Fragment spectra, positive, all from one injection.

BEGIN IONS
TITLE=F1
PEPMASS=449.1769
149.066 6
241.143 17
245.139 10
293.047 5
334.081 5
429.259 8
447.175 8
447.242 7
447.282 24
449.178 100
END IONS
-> Best ion formula, uncertain: C21H30NaO9+. This scan alone may not settle the call. tR 4.4 min.

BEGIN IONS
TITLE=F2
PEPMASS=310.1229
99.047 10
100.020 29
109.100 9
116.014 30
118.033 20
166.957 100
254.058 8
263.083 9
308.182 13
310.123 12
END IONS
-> Best ion formula, uncertain: C12H25NO4PS+. This scan alone may not settle the call. tR 4.3 min.

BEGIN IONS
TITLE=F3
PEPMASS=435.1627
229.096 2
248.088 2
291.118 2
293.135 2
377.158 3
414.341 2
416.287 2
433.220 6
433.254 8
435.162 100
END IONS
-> Best ion formula, uncertain: C20H28NaO9+. This scan alone may not settle the call. tR 4.1 min.

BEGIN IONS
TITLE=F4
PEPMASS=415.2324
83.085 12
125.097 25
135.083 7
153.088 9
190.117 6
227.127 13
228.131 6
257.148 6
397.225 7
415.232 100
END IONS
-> Ion formula C21H35O8+; adduct and structure open. This scan alone may not settle the call. tR 4.2 min.

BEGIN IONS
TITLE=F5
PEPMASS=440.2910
167.105 10 C8H13N3O+•
200.135 13
244.123 13
300.130 10
315.206 100 C19H27N2O2+
316.215 21 C19H28N2O2+•
437.228 10
438.285 36
438.326 13
440.290 82 C26H38N3O3+ (precursor)
END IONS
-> Best ion formula, uncertain: C26H38N3O3+. Estimated probability 0.63. tR 4.1 min.

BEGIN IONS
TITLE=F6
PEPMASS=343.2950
105.033 9 C7H5O+
128.113 3
163.074 49
164.077 7
167.102 3
240.232 100 C15H30NO+
241.094 2
241.234 24
341.248 3
343.296 14 C19H39N2O3+ (precursor)
END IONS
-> Best ion formula, uncertain: C19H39N2O3+. This scan alone may not settle the call. Estimated probability 0.87. tR 4.5 min.

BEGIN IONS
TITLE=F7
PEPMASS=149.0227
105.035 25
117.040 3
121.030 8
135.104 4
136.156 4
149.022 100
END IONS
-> Ion formula C8H5O3+; adduct and structure open. This scan alone may not settle the call. tR 4.5 min.

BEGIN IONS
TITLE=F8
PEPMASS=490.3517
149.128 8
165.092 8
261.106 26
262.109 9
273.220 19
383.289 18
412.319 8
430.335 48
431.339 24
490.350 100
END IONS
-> Best ion formula, uncertain: C29H48NO5+. tR 4.0 min.

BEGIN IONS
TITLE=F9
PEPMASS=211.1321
90.015 13
99.045 10
105.032 11
147.115 12
149.060 100 C9H9O2+ (C3H10O lost)
153.104 11
193.120 14
193.158 12
200.115 13
211.132 36 C12H19O3+ (precursor)
END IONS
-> C12H19O3+; most likely C12H18O3 as [M+H]+. No structure assigned. This scan alone may not settle the call. Estimated probability 0.92. tR 4.2 min.

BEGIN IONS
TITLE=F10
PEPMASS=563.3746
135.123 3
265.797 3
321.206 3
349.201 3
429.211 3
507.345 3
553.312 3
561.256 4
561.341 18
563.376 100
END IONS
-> Best ion formula, uncertain: C27H56NaO10+. Another ion of the same compound would help confirm this. tR 4.6 min.

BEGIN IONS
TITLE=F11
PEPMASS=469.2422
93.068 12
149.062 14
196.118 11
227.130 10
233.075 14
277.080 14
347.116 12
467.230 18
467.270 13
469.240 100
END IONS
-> Best ion formula, uncertain: C22H38NaO9+. Another ion of the same compound would help confirm this. tR 4.4 min.

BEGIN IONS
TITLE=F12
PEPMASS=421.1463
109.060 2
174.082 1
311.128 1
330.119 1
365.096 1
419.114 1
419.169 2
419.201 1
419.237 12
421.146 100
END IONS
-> Ion formula C19H26NaO9+; adduct and structure open. Another ion of the same compound would help confirm this. tR 3.8 min.

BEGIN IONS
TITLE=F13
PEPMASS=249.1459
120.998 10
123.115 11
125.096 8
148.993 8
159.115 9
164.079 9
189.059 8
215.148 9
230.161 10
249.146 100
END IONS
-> Ion formula C13H22NaO3+; adduct and structure open. Another ion of the same compound would help confirm this. tR 4.1 min.

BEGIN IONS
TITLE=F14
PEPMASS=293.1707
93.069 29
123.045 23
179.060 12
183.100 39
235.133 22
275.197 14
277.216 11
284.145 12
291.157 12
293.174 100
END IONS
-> Best ion formula, uncertain: C15H26NaO4+. This scan alone may not settle the call. tR 4.4 min.

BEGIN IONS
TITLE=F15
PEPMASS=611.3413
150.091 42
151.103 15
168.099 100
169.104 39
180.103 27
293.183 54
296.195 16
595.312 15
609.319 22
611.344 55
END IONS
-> Best ion formula, uncertain: C33H47N4O7+. This scan alone may not settle the call. tR 4.1 min.

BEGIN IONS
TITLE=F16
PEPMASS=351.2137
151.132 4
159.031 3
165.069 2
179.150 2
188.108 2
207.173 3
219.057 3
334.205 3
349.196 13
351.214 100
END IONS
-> Best ion formula, uncertain: C18H32NaO5+. Another ion of the same compound would help confirm this. tR 4.3 min.

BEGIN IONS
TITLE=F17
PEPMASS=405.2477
83.084 22
125.094 39
189.112 29 C9H17O4+
217.146 69
227.122 20
245.137 76 C12H21O5+
246.138 22
369.222 20
387.236 100 C20H35O7+ (H2O lost)
388.244 16
END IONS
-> Best ion formula, uncertain: C20H37O8+. This scan alone may not settle the call. Estimated probability 0.84. tR 4.0 min.

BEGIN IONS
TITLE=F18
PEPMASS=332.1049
100.083 5
140.015 24
149.059 100 C9H9O2+
150.062 16
174.135 7
177.028 17
263.071 5
276.044 7
294.213 7
332.104 65 C18H19ClNO3+ (precursor)
END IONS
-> Best ion formula, uncertain: C18H19ClNO3+. This scan alone may not settle the call. Estimated probability 0.77. tR 4.3 min.

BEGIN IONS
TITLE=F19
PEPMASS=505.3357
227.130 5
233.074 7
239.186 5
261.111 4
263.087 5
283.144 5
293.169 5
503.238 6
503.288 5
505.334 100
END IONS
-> Best ion formula, uncertain: C24H50NaO9+. Another ion of the same compound would help confirm this. tR 4.2 min.

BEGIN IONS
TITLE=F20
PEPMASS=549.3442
227.154 8 C15H19N2+
271.146 9
299.175 63 C18H23N2O2+
300.182 72 C18H24N2O2+•
301.189 20 C18H25N2O2+
337.105 38 C18H15N3O4+•
338.100 6
424.260 12
425.269 14 C27H37O4+
549.342 100 C32H45N4O4+ (precursor)
END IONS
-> C32H45N4O4+; most likely C32H44N4O4 as [M+H]+. No structure assigned. Likely class: Tetrapyrroles and derivatives. This scan alone may not settle the call. Estimated probability 0.86. tR 3.9 min.

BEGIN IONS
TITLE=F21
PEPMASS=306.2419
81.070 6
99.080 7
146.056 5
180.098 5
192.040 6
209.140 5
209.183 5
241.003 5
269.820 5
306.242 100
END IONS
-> Best ion formula, uncertain: C19H32NO2+. tR 4.0 min.

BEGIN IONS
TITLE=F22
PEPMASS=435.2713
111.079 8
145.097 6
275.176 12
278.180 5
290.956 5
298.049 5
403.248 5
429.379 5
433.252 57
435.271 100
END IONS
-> Best ion formula, uncertain: C25H39O6+. This scan alone may not settle the call. tR 4.4 min.

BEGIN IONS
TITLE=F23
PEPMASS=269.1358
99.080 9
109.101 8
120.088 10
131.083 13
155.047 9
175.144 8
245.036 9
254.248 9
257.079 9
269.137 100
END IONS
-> Best ion formula, uncertain: C12H22NaO5+. Another ion of the same compound would help confirm this. tR 4.7 min.

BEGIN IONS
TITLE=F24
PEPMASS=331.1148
105.034 7 C7H5O+
125.130 5
133.102 7
149.059 100 C9H9O2+
150.064 19
175.071 8
187.124 6
312.222 9
329.133 7
331.116 93 C16H20NaO6+ (precursor)
END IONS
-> Best ion formula, uncertain: C16H20NaO6+. Estimated probability 0.61. tR 4.1 min.

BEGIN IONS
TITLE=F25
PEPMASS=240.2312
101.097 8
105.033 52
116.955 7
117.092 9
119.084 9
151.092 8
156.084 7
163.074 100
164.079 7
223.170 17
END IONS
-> Best ion formula, uncertain: C15H30NO+. May be an in-source fragment. Some main peaks are unassigned, so the spectrum may be mixed. tR 4.5 min.

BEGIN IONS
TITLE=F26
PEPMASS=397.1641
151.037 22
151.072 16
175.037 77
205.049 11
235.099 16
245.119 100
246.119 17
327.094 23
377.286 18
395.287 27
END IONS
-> Unassigned. tR 4.1 min.

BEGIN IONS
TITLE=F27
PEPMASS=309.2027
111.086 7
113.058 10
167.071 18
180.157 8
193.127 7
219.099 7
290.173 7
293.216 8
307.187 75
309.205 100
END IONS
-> Unknown. tR 3.9 min.

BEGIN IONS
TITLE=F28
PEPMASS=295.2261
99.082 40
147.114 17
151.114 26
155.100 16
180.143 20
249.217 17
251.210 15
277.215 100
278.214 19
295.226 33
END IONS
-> Ion formula C18H31O3+; adduct and structure open. tR 4.0 min.

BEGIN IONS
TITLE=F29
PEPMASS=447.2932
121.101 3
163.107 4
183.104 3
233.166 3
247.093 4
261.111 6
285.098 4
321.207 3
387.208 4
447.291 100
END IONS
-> Best ion formula, uncertain: C21H44NaO8+. Another ion of the same compound would help confirm this. tR 3.9 min.

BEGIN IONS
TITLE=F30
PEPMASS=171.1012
79.055 9
85.065 11 C5H9O+ (C4H6O2 lost)
93.071 7 C7H9+ (C2H6O3 lost)
99.044 22 C5H7O2+ (C4H8O lost)
101.023 25 C4H5O3+ (C5H10 lost)
107.086 25 C8H11+ (CH2O2 + H2O lost)
111.045 19
125.097 19
135.081 16 C9H11O+ (2 H2O lost)
171.102 100 C9H15O3+ (precursor)
END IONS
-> Ion formula C9H15O3+; adduct and structure open. This scan alone may not settle the call. Estimated probability 0.95. tR 3.9 min.

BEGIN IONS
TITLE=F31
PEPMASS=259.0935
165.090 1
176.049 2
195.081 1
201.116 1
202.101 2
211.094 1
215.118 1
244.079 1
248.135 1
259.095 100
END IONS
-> Best ion formula, uncertain: C13H16NaO4+. This scan alone may not settle the call. tR 4.1 min.

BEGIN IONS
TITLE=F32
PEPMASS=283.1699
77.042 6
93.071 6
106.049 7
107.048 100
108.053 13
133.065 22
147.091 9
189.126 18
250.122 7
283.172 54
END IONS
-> By mass alone: 93.071 C7H9+. tR 4.2 min.

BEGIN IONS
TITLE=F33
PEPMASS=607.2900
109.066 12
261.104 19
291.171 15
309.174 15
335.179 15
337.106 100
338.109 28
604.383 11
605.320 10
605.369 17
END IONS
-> Best ion formula, uncertain: C33H44NaO9+. This scan alone may not settle the call. tR 4.4 min.

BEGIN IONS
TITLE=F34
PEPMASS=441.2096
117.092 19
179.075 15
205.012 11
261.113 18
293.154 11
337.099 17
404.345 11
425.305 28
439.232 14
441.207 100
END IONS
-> Ion formula C20H34NaO9+; adduct and structure open. Another ion of the same compound would help confirm this. tR 3.9 min.

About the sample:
Species: Homo sapiens
Acquired on: maXis
Preparation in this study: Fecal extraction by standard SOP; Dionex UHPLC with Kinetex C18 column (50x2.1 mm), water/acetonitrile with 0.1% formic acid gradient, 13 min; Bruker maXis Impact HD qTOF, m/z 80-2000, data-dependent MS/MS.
Run details: material: feces
Dataset: Danone fermentation study
